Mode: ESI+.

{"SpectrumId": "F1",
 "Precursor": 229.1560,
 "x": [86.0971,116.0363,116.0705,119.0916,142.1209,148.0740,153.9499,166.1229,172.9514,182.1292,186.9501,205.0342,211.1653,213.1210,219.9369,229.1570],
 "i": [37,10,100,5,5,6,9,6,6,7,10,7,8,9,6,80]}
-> By mass alone: 166.1229 C10H16NO+, 116.0705 C5H10NO2+, 86.0971 C5H12N+. Formula candidates: C11H21N2O3+ 0.09. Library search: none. Eluted at 109 s.

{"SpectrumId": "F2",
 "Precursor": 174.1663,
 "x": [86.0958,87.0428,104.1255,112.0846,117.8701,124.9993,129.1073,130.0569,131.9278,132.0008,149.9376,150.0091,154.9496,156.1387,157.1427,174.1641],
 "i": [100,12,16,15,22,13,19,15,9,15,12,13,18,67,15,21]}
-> Mass differences fit C2H7N to 129.1073. Formula: undetermined. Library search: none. Eluted at 42 s.

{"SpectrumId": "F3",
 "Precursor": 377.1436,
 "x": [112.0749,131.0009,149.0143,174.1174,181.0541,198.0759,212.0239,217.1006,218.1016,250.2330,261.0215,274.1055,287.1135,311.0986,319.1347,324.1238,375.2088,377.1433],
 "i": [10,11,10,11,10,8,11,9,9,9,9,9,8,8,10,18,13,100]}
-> Best ion formula, uncertain: C14H26NaO10+. A better scan would help confirm this. Eluted at 140 s.

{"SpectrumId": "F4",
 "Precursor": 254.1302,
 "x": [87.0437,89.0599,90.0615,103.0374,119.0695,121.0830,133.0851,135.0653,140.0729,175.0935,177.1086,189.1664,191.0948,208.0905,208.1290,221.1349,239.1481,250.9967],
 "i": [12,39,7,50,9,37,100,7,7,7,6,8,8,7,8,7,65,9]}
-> Formula: undetermined. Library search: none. Eluted at 112 s.

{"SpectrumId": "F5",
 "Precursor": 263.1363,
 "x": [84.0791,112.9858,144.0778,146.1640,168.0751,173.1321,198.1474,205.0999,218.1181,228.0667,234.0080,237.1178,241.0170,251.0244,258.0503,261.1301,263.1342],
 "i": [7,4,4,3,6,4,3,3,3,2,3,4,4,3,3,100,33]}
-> Best ion formula, uncertain: C12H20N2NaO3+. This ion alone may not settle the call. Eluted at 112 s.

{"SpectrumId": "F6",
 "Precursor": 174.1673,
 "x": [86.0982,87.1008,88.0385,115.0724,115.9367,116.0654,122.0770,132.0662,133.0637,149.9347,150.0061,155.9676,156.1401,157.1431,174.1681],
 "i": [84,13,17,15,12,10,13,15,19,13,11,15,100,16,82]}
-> Formula: undetermined. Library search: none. Eluted at 44 s.

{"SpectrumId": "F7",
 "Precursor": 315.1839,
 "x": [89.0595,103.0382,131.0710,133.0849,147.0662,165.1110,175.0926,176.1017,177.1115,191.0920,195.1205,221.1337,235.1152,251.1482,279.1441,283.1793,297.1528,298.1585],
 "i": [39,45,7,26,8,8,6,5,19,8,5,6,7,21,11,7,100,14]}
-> Reads as magnesium adduct ion (MgC15H31O3S+). Eluted at 132 s.

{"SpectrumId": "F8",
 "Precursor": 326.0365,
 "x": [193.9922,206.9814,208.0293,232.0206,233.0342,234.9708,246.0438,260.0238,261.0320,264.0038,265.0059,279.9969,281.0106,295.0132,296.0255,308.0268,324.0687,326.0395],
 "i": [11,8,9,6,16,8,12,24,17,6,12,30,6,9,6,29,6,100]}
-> Mass differences fit H2O to 308.0268, CH2O to 296.0255. Formula: undetermined. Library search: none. Eluted at 125 s.

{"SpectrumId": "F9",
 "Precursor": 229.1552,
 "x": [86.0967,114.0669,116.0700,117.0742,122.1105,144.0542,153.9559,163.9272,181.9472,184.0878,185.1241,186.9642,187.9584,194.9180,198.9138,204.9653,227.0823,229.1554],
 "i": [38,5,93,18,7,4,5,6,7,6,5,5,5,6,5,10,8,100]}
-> Likely formula C11H20N2O3 ([M+H]+, ion C11H21N2O3+). Likely class: Carboxylic acids and derivatives. A better scan would help confirm this. Eluted at 107 s.
Peak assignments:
  86.0967 C5H12N+
  116.0700 C5H10NO2+
  229.1554 C11H21N2O3+ (precursor)

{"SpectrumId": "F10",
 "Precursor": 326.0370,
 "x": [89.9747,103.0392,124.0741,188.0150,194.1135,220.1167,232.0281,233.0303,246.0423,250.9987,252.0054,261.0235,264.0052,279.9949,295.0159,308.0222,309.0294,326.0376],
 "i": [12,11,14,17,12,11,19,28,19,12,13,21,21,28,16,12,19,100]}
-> Best ion formula, uncertain: C11H12N5O3S2+. A better scan would help confirm this. Eluted at 124 s.

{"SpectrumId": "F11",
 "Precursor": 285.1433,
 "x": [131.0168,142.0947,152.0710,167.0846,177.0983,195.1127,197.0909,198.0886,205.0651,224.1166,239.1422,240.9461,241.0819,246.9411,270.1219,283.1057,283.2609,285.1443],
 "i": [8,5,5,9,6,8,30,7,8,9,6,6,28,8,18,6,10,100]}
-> Likely Palythene, CC=CNC1=C(OC)C(=NCC(=O)O)CC(O)(CO)C1 (C13H20N2O5, [M+H]+). Eluted at 36 s.

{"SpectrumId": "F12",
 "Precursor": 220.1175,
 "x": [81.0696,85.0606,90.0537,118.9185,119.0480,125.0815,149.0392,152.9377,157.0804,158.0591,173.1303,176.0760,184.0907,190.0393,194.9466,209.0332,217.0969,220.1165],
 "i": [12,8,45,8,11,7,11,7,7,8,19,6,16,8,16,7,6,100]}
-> Best ion formula, uncertain: C9H18NO5+. Eluted at 55 s.

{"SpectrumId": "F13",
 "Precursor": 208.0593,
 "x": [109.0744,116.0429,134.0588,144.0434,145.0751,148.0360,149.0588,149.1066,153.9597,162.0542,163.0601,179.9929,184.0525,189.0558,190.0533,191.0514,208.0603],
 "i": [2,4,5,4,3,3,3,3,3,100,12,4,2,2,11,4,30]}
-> Likely formula C10H9NO4 ([M+H]+, ion C10H10NO4+). A better scan would help confirm this. Eluted at 125 s.
Peak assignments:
  134.0588 C8H8NO+ (loss of C2H2O3)
  162.0542 C9H8NO2+ (loss of CH2O2)
  208.0603 C10H10NO4+ (precursor)

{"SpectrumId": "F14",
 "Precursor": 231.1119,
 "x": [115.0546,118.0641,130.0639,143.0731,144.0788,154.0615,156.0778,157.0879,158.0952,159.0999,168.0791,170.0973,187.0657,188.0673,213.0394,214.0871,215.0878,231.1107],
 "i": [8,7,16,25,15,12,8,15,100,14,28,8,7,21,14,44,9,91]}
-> [M+H]+ of C13H14N2O2; best candidate, uncertain: Tetrahydroharman-3-carboxylic acid, CC1NC(C(=O)O)Cc2c1[nH]c1ccccc21. Likely class: Harmala alkaloids. A better scan would help confirm this. Eluted at 132 s.
Peak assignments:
  115.0546 C9H7+
  118.0641 C8H8N+
  130.0639 C9H8N+
  143.0731 C10H9N+•
  157.0879 C11H11N+•
  158.0952 C11H12N+ (loss of C2H3NO2)
  214.0871 C13H12NO2+ (loss of NH3)
  231.1107 C13H15N2O2+ (precursor)
Candidates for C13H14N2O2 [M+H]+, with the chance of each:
  Tetrahydroharman-3-carboxylic acid, CC1NC(C(=O)O)Cc2c1[nH]c1ccccc21, p=70%
  none of these, p=30%

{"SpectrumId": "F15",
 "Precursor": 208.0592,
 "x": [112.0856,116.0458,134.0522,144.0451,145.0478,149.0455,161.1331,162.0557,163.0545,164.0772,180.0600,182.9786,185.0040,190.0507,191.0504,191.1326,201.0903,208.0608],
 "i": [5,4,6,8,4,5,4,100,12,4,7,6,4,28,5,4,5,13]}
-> Best ion formula, uncertain: C10H10NO4+. A better scan would help confirm this. Eluted at 125 s.

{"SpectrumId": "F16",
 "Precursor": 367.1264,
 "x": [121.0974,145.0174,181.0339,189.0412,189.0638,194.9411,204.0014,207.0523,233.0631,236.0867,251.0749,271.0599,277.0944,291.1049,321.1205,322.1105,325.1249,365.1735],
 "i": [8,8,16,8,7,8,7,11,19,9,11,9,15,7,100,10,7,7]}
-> Best ion formula, uncertain: C20H19N2O5+. A better scan would help confirm this. Eluted at 130 s.

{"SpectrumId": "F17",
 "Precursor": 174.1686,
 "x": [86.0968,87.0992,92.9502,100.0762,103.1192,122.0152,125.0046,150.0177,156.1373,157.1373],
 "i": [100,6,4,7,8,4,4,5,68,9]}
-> Formula: undetermined. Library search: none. Eluted at 48 s.

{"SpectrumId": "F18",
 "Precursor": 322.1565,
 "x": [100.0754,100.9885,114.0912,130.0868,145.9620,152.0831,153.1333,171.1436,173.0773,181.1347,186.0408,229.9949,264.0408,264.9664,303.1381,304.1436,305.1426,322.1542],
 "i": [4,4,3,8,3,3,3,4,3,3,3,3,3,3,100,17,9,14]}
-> Best ion formula, uncertain: C19H20N3O2+. A better scan would help confirm this. Eluted at 123 s.

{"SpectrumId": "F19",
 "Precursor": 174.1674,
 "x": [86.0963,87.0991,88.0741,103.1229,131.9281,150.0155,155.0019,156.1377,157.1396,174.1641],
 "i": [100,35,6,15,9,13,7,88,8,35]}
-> Formula: undetermined. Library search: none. Eluted at 49 s.

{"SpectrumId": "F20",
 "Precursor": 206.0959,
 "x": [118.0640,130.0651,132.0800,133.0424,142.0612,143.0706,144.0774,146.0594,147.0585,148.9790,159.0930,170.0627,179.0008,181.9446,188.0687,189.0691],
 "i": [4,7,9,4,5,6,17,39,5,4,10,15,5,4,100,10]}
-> By mass alone: 130.0651 C9H8N+. Formula: undetermined. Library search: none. Eluted at 91 s.

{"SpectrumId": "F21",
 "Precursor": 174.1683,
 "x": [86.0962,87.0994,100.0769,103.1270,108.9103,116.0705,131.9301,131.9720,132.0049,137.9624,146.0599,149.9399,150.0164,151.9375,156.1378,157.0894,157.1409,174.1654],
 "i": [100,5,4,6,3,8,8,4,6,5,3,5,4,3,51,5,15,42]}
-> Formula: undetermined. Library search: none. Eluted at 45 s.

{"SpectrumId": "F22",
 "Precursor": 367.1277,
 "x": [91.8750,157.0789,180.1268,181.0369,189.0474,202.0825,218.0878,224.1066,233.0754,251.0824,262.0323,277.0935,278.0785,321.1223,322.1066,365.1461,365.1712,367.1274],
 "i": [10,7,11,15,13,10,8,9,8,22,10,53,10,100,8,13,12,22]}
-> Best ion formula, uncertain: C20H19N2O5+. A better scan would help confirm this. Eluted at 132 s.
Peak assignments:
  181.0369 C8H7NO4+•
  224.1066 C15H14NO+
  251.0824 C15H11N2O2+
  277.0935 C14H15NO5+•
  321.1223 C19H17N2O3+ (loss of CH2O2)
  322.1066 C19H16NO4+ (loss of CH3NO)
  367.1274 C20H19N2O5+ (precursor)

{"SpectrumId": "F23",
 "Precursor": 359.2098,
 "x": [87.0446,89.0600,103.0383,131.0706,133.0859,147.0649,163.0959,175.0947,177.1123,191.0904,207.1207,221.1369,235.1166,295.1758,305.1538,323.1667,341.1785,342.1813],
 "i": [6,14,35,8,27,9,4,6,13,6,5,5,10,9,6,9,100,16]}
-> Reads as magnesium adduct ion (MgC17H35O4S+). Eluted at 143 s.

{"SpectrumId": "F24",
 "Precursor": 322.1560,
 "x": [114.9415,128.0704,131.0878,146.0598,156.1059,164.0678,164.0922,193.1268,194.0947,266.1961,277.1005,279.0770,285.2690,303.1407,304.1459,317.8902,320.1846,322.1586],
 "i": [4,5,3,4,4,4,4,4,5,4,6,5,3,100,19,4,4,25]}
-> Best ion formula, uncertain: C19H20N3O2+. A better scan would help confirm this. Eluted at 122 s.

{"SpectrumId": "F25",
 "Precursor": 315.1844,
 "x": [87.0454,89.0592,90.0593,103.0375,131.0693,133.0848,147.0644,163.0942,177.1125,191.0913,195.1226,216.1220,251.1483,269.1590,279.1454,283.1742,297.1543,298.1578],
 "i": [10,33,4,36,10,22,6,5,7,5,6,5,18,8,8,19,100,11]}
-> Reads as magnesium adduct ion (MgC15H31O3S+). Eluted at 131 s.

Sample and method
Source: Homo sapiens
Instrument: maXis impact HD
Extract: 90% ethanol-water
Material: stool (fecal swab)
Method: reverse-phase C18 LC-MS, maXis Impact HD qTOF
Project: American Gut Phase 1 - Metabolomics
Accession: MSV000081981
